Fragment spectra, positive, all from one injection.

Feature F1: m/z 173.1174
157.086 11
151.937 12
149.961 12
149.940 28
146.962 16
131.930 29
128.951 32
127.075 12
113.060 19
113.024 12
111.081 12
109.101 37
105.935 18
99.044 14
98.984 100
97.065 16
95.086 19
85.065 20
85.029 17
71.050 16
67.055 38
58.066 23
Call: Best ion formula, uncertain: C9H17O3+. Some main peaks are unassigned, so the spectrum may be mixed. RT 0.6 min.

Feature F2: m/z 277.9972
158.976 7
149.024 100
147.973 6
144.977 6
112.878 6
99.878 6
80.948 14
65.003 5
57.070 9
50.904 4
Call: Ion C9H7Cl2N5Na+, likely [M+Na]+ of C9H7Cl2N5; structure open. This ion alone may not settle the call. Confidence 0.90. RT 1.7 min.

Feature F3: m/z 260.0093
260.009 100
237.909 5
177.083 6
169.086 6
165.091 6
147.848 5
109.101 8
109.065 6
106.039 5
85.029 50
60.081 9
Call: Unassigned. RT 2.2 min.

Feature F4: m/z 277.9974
277.997 8 [C9H7Cl2N5Na+ precursor]
260.977 6
203.010 5 [C7H5ClN4Na+ loss of C2H2ClN]
149.023 100
127.878 6
116.070 4
115.075 6
105.073 5
104.949 5
97.065 8
95.974 4
95.125 5
90.977 6
80.948 24
69.001 4
62.093 4
57.070 14
Call: Likely lamotrigine, Nc1nnc(-c2cccc(Cl)c2Cl)c(N)n1 (C9H7Cl2N5, [M+Na]+). Likely class: Benzene and substituted derivatives. This ion alone may not settle the call. Confidence 0.84. RT 2.4 min.

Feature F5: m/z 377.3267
196.126 5
195.123 56 [C8H19O5+]
185.081 2
177.112 6
151.097 19 [C6H15O4+]
149.024 4
134.089 4
133.086 41
129.018 3
107.070 8 [C4H11O3+]
97.065 3
90.063 3
89.060 100
85.065 3
71.086 3
57.070 6 [C4H9+]
Call: Tentatively 2-[2-[2-(2-tridecoxyethoxy)ethoxy]ethoxy]ethanol, CCCCCCCCCCCCCOCCOCCOCCOCCO or a related isomer (C21H44O5, [M+H]+). Likely class: Organooxygen compounds. Confidence 0.59. RT 6.1 min.
Structure candidates for C21H44O5 [M+H]+, most likely first: 2-[2-[2-(2-tridecoxyethoxy)ethoxy]ethoxy]ethanol, CCCCCCCCCCCCCOCCOCCOCCOCCO, p=59%; none of these, p=41%

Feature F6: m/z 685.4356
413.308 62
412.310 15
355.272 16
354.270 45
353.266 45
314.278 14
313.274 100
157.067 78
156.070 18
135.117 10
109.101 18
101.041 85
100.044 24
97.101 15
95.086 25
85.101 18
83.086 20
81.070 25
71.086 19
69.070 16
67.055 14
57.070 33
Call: Best ion formula, uncertain: C42H63NaO4P+. This ion alone may not settle the call. RT 6.3 min.

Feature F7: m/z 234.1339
224.068 7
217.108 100 [C10H17O5+ loss of NH3]
189.091 9
173.081 38 [C8H13O4+ loss of C2H7NO]
155.070 25 [C8H11O3+ loss of C2H9NO2]
130.859 6
129.055 8 [C6H9O3+]
124.016 8
119.984 8
111.044 20 [C6H7O2+]
74.054 8
73.029 12 [C3H5O2+]
71.066 7
54.976 6
Call: [M+NH4]+ of C10H16O5; probably Lactone G (AA-DEG), O=C1CCCCC(=O)OCCOCCO1 or a near isomer. Confidence 0.79. RT 9.1 min.
Structure candidates for C10H16O5 [M+NH4]+, most likely first: Lactone G (AA-DEG), O=C1CCCCC(=O)OCCOCCO1, p=41%; none of these, p=59%

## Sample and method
Sample origin: Homo sapiens
Mass spectrometer: Q Exactive
Study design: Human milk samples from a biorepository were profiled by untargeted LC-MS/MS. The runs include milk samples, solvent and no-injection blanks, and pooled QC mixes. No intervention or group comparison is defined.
Run details: material: human milk
